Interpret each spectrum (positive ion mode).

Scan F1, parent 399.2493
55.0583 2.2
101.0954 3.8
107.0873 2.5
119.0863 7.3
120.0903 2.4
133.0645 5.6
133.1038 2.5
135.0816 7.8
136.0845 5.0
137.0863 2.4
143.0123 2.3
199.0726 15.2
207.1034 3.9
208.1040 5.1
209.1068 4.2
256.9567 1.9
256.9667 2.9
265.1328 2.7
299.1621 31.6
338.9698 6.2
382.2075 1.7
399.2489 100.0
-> Tentatively Tri(butoxyethyl)phosphate, CCCCOCCOP(=O)(OCCOCCCC)OCCOCCCC (C18H39O7P, [M+H]+). Likely class: Organic phosphoric acids and derivatives. Confidence 0.58. Retention 1.2 min.
Peaks:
- m/z 101.0954 C6H13O+
- m/z 119.0863 C9H11+
- m/z 133.0645 C9H9O+
- m/z 135.0816 C9H11O+
- m/z 199.0726 C6H16O5P+
- m/z 299.1621 C12H28O6P+
- m/z 399.2489 C18H40O7P+ (precursor)
Ranked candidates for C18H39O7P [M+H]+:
- Tri(butoxyethyl)phosphate, CCCCOCCOP(=O)(OCCOCCCC)OCCOCCCC (0.71)
- tris[1-(2-methylpropoxy)ethyl] phosphate, CC(C)COC(C)OP(=O)(OC(C)OCC(C)C)OC(C)OCC(C)C (0.06)
- something else (0.23)

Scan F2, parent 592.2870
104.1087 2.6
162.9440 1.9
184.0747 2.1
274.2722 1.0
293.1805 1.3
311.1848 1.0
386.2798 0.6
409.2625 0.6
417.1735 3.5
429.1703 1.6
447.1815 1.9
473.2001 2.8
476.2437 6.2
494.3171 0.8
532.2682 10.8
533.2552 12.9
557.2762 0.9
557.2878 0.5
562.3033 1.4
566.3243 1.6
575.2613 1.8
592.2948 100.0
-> Formula candidates: C27H47NO11P+, score 0.42. Mass differences fit NH3 to 575.2613, C2H4O2 to 532.2682. Retention 1.2 min.

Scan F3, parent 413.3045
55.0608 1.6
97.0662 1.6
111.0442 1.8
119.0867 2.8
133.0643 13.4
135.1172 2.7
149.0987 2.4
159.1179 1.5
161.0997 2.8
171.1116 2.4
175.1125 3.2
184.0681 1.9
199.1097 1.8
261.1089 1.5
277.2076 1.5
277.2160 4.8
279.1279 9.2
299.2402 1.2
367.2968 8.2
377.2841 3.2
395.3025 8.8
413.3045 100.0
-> The ion is C27H41O3+. Retention 1.2 min.

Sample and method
Species: Rattus norvegicus
Genotype: low capacity runner
Method: reversed phase LC-QTOF
Feeding state: Fed
Material: plasma
Treatment: ad libitum feeding
Time: 52 weeks of diet
Project: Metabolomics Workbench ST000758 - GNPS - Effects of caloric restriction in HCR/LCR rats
